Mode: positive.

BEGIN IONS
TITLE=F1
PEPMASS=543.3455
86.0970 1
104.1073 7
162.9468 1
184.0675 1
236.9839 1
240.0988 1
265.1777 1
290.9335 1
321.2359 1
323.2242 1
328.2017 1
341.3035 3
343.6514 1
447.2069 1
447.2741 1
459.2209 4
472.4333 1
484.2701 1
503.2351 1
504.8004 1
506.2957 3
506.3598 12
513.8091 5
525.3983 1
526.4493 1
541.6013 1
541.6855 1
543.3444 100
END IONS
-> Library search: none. No confident formula. Small ions: 104.1073 C5H14NO+, 86.0970 C5H12N+. Possible markers: 104.1073 (choline). Retention 2.4 min.

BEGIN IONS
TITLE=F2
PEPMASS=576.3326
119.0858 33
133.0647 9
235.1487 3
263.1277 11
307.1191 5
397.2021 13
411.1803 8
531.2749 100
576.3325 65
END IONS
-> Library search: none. Tentative formulas, best first: C35H46NO6+ 0.23; C28H51NO9P+ 0.16. Losses from the precursor: C2H7N to 531.2749. Small ions: 119.0858 C9H11+. Retention 2.6 min.

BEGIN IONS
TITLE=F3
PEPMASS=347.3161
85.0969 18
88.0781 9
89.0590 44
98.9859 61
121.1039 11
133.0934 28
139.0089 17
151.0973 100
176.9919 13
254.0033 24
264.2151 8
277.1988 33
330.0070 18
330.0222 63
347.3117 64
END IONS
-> Ion C20H43O4+, likely [M+H]+ of C20H42O4; structure open. Retention 2.6 min.

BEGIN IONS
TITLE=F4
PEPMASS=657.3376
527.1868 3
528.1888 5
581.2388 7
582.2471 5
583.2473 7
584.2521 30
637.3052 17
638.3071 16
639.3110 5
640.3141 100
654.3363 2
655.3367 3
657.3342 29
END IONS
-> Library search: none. Tentative formulas, best first: C39H44F3N4O2+ 0.12. Retention 2.6 min.

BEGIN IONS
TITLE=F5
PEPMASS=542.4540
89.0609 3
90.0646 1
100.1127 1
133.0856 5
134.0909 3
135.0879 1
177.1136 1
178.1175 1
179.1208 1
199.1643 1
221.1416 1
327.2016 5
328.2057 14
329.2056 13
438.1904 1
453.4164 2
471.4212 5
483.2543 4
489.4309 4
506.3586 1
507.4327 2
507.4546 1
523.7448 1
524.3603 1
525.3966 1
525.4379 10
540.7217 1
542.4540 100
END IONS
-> Tentative composition C28H62NO8+. The selected precursor is its M+2 isotope peak. Retention 2.4 min.

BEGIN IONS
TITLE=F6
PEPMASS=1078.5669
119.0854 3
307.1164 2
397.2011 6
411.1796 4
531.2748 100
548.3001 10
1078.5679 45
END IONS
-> Tentative composition C66H80NO12+. This ion alone may not settle the call. Much of the strong signal is not assigned to this ion. Retention 2.6 min.

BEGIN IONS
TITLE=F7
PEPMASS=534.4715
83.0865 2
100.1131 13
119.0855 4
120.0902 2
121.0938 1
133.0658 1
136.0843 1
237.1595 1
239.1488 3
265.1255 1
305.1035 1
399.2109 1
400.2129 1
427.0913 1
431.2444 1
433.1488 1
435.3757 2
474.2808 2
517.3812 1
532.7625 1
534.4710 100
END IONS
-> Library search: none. Tentative formulas, best first: C30H64NO6+ 0.19. Small ions: 119.0855 C9H11+, 100.1131 C6H14N+, 83.0865 C6H11+. Retention 2.5 min.

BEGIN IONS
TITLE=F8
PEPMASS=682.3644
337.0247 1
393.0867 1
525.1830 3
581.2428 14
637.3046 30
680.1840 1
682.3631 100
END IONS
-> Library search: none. Tentative formulas, best first: C31H56NO15+ 0.34. Losses from the precursor: C2H7N to 637.3046. Retention 2.5 min.

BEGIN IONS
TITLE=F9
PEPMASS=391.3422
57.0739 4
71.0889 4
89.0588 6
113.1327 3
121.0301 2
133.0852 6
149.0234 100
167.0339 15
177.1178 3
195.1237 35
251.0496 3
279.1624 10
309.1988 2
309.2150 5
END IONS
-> Composition C22H47O5+; not identified further. This scan alone may not settle the call. Retention 2.5 min.

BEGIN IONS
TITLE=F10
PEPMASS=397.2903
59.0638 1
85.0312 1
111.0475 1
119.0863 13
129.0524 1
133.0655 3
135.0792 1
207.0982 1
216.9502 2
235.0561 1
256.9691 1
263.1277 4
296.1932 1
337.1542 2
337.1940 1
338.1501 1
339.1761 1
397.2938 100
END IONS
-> Tentative composition C21H42NaO5+. This ion alone may not settle the call. Confidence 0.58. Retention 2.5 min.

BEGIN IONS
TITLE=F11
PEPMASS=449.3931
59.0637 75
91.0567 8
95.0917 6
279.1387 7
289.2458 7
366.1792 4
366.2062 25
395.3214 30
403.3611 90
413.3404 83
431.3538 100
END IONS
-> Tentative composition C24H53N2O5+. This ion alone may not settle the call. Retention 2.6 min.

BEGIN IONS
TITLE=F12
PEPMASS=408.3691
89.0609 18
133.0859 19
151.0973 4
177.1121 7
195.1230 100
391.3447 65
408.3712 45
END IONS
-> [M+NH4]+ of C22H46O5; a weak lead is 2-[2-[2-(2-tetradecoxyethoxy)ethoxy]ethoxy]ethanol, CCCCCCCCCCCCCCOCCOCCOCCOCCO or something close to it. Likely class: Organooxygen compounds. Confidence 0.51. Retention 2.6 min.
Ranked candidates for C22H46O5 [M+NH4]+: 0.51 2-[2-[2-(2-tetradecoxyethoxy)ethoxy]ethoxy]ethanol, CCCCCCCCCCCCCCOCCOCCOCCOCCO; 0.49 other

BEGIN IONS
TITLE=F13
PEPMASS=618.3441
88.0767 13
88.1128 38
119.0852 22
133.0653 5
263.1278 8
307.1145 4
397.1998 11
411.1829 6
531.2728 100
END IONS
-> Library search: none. No confident formula. Small ions: 119.0852 C9H11+, 88.1128 C5H14N+, 88.0767 C4H10NO+. Retention 2.6 min.

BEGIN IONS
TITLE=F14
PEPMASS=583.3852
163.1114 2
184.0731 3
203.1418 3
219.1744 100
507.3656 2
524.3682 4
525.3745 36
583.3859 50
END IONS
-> Tentative composition C33H51N4O5+. Confidence 0.57. Retention 2.4 min.
Ranked candidates for C33H47N3O5 [M+NH4]+: 0.46 CC(C)(C)c1cc(Cn2c(=O)[nH]c(=O)n(Cc3cc(C(C)(C)C)c(O)c(C(C)(C)C)c3)c2=O)cc(C(C)(C)C)c1O; 0.54 other

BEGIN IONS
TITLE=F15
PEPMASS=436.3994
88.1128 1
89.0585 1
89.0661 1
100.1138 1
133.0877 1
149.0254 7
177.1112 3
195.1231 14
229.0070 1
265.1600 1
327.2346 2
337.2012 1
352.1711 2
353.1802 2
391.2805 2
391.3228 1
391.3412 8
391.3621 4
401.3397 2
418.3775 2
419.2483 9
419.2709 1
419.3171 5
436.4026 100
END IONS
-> [M+NH4]+ of C24H50O5; a weak lead is 2-[2-[2-(2-hexadecoxyethoxy)ethoxy]ethoxy]ethanol, CCCCCCCCCCCCCCCCOCCOCCOCCOCCO or something close to it. Retention 2.6 min.

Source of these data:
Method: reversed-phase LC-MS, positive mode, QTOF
Run type: pooled QC
Title: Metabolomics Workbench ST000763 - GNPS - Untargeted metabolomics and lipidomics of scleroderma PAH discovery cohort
